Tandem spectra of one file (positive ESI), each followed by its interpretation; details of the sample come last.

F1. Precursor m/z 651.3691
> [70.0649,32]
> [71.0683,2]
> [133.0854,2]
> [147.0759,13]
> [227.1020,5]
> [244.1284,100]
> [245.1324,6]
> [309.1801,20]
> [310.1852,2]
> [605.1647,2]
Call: Ion formula probably C31H51N6O9+. Confidence 0.77. Observed at 935 s.
Fragment ions: 244.1284 C10H18N3O4+; 227.1020 C10H15N2O4+; 147.0759 C5H11N2O3+; 70.0649 C4H8N+

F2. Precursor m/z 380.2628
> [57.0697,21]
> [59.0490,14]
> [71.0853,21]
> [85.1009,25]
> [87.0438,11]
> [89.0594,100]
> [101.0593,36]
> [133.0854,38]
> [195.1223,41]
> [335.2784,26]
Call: Candidate ion formulas, none certain: C18H38NO7+ 0.76. Under C18H38NO7+: fragments: 195.1223 C8H19O5+, 133.0854 C6H13O3+, 101.0593 C5H9O2+, 89.0594 C4H9O2+, 87.0438 C4H7O2+, 85.1009 C6H13+, 71.0853 C5H11+, 59.0490 C3H7O+, 57.0697 C4H9+. Observed at 937 s.

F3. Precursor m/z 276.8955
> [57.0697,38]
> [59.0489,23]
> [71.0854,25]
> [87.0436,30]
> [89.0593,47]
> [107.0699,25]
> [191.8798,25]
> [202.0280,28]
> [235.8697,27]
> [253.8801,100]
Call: Fragments with one fitting formula: 71.0854 C5H11+, 59.0489 C3H7O+, 57.0697 C4H9+. Observed at 937 s.

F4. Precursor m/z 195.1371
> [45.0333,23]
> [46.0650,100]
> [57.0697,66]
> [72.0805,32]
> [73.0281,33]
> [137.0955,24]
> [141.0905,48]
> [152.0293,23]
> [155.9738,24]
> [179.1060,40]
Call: Fragments with one fitting formula: 141.0905 C8H13O2+, 137.0955 C9H13O+, 73.0281 C3H5O2+, 72.0805 C4H10N+, 57.0697 C4H9+, 46.0650 C2H8N+, 45.0333 C2H5O+. Observed at 941 s.

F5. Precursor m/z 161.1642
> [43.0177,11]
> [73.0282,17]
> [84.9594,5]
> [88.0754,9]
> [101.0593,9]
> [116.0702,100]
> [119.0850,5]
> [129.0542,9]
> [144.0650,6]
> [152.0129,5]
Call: Fragments with one fitting formula: 88.0754 C4H10NO+. Observed at 942 s.

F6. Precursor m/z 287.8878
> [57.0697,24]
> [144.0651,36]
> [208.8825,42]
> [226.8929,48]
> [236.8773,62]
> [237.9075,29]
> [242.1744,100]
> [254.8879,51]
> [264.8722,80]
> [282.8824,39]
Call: Fragments with one fitting formula: 57.0697 C4H9+. Observed at 944 s.

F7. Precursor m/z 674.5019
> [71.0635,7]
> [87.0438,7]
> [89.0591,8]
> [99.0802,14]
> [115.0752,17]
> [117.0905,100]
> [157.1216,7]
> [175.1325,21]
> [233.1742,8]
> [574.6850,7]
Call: [M+NH4]+ of C33H68O12; probably PPG (11), CC(O)COC(C)COC(C)COC(C)COC(C)COC(C)COC(C)COC(C)COC(C)COC(C)COC(C)CO or a near isomer. Confidence 0.78. Observed at 947 s.
Candidates for C33H68O12 [M+NH4]+, with the chance of each: PPG (11), CC(O)COC(C)COC(C)COC(C)COC(C)COC(C)COC(C)COC(C)COC(C)COC(C)COC(C)CO, p=0.34; something else, p=0.66
Fragment ions: 233.1742 C12H25O4+; 175.1325 C9H19O3+; 157.1216 C9H17O2+; 117.0905 C6H13O2+; 115.0752 C6H11O2+; 99.0802 C6H11O+; 89.0591 C4H9O2+; 87.0438 C4H7O2+

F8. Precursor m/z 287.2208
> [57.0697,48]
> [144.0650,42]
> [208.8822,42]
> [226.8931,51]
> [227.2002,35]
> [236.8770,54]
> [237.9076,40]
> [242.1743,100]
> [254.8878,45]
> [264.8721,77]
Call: Ion formula probably C16H31O4+. Some main peaks are unassigned, so the spectrum may be mixed. Observed at 948 s.

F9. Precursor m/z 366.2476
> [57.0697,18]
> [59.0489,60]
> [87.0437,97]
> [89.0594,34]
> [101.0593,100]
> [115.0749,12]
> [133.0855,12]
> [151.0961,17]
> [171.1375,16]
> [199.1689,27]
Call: Ion formula probably C17H36NO7+. Confidence 0.83. Observed at 952 s.
Fragment ions: 199.1689 C12H23O2+; 171.1375 C10H19O2+; 151.0961 C6H15O4+; 133.0855 C6H13O3+; 115.0749 C6H11O2+; 101.0593 C5H9O2+; 89.0594 C4H9O2+; 87.0437 C4H7O2+; 59.0489 C3H7O+; 57.0697 C4H9+

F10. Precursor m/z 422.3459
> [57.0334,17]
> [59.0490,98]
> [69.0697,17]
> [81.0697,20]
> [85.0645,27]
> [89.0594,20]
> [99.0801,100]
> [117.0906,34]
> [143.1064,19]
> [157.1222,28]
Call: C22H48NO6+; most likely C22H44O6 as [M+NH4]+. No structure assigned. Confidence 0.87. Observed at 954 s.
Fragment ions: 157.1222 C9H17O2+; 143.1064 C8H15O2+; 117.0906 C6H13O2+; 99.0801 C6H11O+; 85.0645 C5H9O+; 81.0697 C6H9+; 69.0697 C5H9+; 59.0490 C3H7O+; 57.0334 C3H5O+

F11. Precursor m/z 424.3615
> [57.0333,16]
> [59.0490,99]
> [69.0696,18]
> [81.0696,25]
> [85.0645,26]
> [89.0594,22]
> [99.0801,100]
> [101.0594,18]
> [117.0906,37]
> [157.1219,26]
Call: C22H50NO6+; most likely C22H46O6 as [M+NH4]+. No structure assigned. Confidence 0.89. Observed at 956 s.
Fragment ions: 157.1219 C9H17O2+; 117.0906 C6H13O2+; 101.0594 C5H9O2+; 99.0801 C6H11O+; 85.0645 C5H9O+; 81.0696 C6H9+; 69.0696 C5H9+; 59.0490 C3H7O+; 57.0333 C3H5O+

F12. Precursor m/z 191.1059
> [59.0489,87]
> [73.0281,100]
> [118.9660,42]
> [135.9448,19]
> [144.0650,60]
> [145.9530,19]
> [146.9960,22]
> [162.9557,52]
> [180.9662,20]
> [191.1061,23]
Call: Composition C12H15O2+; not identified further. Observed at 967 s.

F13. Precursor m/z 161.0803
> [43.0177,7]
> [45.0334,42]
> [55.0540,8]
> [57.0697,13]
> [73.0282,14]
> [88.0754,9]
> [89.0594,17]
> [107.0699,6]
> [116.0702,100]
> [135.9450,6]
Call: C7H13O4+; most likely C7H12O4 as [M+H]+. No structure assigned. Some main peaks are unassigned, so the spectrum may be mixed. Observed at 970 s.

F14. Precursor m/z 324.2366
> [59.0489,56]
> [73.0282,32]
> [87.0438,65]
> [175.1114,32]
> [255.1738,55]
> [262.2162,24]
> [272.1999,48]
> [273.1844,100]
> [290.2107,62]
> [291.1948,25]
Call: Composition C15H34NO6+; not identified further. This scan alone may not settle the call. Confidence 0.96. Observed at 971 s.
Fragment ions: 175.1114 C12H15O+; 87.0438 C4H7O2+; 73.0282 C3H5O2+; 59.0489 C3H7O+

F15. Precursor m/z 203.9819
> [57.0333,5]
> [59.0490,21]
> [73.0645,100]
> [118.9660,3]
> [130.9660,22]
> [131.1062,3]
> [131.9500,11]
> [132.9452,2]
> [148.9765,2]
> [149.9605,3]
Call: No confident match or formula. Observed at 976 s.

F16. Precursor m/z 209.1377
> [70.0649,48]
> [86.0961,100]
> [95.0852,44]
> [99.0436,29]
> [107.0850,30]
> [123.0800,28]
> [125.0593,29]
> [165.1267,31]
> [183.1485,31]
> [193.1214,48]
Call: Fragments with one fitting formula: 86.0961 C5H12N+, 70.0649 C4H8N+. Commonly read as 86.0961 (leucine or isoleucine immonium), 70.0649 (proline immonium), though other structures fit. Observed at 978 s.

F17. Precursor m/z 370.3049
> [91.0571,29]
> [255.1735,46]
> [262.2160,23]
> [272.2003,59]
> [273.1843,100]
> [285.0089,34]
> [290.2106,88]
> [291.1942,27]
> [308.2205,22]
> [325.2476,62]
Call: Mass differences fit C2H7N to 325.2476. Observed at 979 s.

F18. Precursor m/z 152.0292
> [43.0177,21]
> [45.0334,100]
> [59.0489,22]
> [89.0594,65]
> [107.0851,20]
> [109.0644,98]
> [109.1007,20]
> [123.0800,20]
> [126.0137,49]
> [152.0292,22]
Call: Unassigned. Observed at 981 s.

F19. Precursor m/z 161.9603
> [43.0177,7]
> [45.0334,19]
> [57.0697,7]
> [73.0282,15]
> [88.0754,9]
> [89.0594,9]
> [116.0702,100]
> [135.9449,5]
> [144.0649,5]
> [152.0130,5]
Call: Unassigned. Observed at 981 s.

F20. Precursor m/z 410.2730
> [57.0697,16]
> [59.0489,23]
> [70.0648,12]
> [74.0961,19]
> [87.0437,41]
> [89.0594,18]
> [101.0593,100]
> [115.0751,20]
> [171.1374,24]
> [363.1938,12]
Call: Candidate ion formulas, none certain: C19H40NO8+ 0.71. Under C19H40NO8+: peaks explained: 171.1374 C10H19O2+, 115.0751 C6H11O2+, 101.0593 C5H9O2+, 89.0594 C4H9O2+, 87.0437 C4H7O2+, 59.0489 C3H7O+, 57.0697 C4H9+. Observed at 985 s.

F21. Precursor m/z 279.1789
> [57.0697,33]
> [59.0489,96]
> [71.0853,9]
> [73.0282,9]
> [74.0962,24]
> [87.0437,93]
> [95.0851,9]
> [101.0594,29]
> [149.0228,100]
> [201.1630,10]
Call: Composition C13H27O6+; not identified further. Confidence 0.91. Observed at 986 s.
Fragment ions: 101.0594 C5H9O2+; 95.0851 C7H11+; 87.0437 C4H7O2+; 73.0282 C3H5O2+; 71.0853 C5H11+; 59.0489 C3H7O+; 57.0697 C4H9+

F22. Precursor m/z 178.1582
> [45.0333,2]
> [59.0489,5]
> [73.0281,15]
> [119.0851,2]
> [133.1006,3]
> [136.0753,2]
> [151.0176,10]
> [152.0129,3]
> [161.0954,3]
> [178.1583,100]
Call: C12H20N+; most likely C12H19N as [M+H]+. No structure assigned. Observed at 992 s.

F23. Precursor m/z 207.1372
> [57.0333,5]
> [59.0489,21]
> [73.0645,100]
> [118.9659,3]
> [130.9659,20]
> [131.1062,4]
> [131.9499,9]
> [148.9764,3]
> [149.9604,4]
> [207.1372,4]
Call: Ion formula probably C13H19O2+. Confidence 0.84. Observed at 992 s.
Fragment ions: 207.1372 precursor; 73.0645 C4H9O+; 59.0489 C3H7O+; 57.0333 C3H5O+

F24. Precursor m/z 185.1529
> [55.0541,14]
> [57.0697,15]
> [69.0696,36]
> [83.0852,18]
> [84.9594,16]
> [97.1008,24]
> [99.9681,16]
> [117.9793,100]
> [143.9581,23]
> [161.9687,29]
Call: C11H21O2+; most likely C11H20O2 as [M+H]+. No structure assigned. Some main peaks are unassigned, so the spectrum may be mixed. Observed at 996 s.

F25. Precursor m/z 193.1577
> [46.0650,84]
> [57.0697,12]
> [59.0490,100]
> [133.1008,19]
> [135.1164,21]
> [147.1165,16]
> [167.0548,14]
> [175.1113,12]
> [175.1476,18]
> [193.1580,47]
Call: C13H21O+; most likely C13H20O as [M+H]+. No structure assigned. Confidence 0.80. Observed at 997 s.
Fragment ions: 193.1580 precursor; 175.1476 C13H19+ loss of H2O; 147.1165 C11H15+ loss of C2H6O; 135.1164 C10H15+ loss of C3H6O; 133.1008 C10H13+ loss of C3H8O; 59.0490 C3H7O+; 57.0697 C4H9+

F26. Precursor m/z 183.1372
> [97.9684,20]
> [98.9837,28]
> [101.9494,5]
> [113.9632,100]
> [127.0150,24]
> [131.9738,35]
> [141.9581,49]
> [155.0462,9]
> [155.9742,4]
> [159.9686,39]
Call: C11H19O2+; most likely C11H18O2 as [M+H]+. No structure assigned. Some main peaks are unassigned, so the spectrum may be mixed. Observed at 998 s.

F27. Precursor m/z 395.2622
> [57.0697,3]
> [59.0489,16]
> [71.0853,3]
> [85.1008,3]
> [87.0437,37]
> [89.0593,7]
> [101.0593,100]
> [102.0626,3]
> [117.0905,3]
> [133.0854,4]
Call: Ion formula probably C19H39O8+. This spectrum alone may not be enough to confirm it. Confidence 0.61. Observed at 999 s.
Fragment ions: 101.0593 C5H9O2+; 89.0593 C4H9O2+; 87.0437 C4H7O2+; 59.0489 C3H7O+

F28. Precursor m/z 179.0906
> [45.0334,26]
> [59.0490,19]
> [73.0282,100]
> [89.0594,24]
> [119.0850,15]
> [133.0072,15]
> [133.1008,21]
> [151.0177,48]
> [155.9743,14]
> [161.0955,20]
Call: C7H15O5+; most likely C7H14O5 as [M+H]+. No structure assigned. Observed at 1000 s.

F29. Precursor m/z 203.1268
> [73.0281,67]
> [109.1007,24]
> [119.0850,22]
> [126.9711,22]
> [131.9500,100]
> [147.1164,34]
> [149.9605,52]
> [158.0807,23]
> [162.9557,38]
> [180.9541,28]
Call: Ion formula probably C10H19O4+. This spectrum alone may not be enough to confirm it. Some main peaks are unassigned, so the spectrum may be mixed. Observed at 1001 s.

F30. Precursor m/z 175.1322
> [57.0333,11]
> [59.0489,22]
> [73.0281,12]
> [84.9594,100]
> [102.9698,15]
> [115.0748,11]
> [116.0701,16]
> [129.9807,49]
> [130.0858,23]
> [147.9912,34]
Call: C9H19O3+; most likely C9H18O3 as [M+H]+. No structure assigned. Some main peaks are unassigned, so the spectrum may be mixed. Observed at 1001 s.

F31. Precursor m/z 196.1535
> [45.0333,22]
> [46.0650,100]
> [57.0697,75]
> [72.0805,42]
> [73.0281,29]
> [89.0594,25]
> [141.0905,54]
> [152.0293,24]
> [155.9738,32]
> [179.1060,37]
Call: Ion formula probably C8H22NO4+. This spectrum alone may not be enough to confirm it. Confidence 0.74. Observed at 1002 s.
Fragment ions: 89.0594 C4H9O2+; 73.0281 C3H5O2+; 57.0697 C4H9+; 45.0333 C2H5O+

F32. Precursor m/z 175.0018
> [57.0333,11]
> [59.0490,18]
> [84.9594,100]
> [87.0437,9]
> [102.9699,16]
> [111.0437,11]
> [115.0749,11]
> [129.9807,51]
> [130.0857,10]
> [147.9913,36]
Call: Likely calcium adduct ion: CaC3H7N2O4+. Confidence 0.57. Observed at 1011 s.

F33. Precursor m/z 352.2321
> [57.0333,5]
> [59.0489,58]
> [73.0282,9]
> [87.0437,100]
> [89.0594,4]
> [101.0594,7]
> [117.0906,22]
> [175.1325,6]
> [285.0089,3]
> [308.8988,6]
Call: C16H34NO7+; most likely C16H30O7 as [M+NH4]+. No structure assigned. Confidence 0.76. Observed at 1013 s.
Fragment ions: 175.1325 C9H19O3+; 117.0906 C6H13O2+; 101.0594 C5H9O2+; 87.0437 C4H7O2+; 73.0282 C3H5O2+; 59.0489 C3H7O+; 57.0333 C3H5O+

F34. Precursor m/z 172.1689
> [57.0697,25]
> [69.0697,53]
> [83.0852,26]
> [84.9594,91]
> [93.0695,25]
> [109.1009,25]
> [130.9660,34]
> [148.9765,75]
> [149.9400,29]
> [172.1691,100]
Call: Composition C10H22NO+; not identified further. Observed at 1016 s.

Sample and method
Sample origin: Archangium primigenium
Mass spectrometer: Orbitrap Fusion
Method: Orbitrap Fusion
Title: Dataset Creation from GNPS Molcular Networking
Tags: Archangium
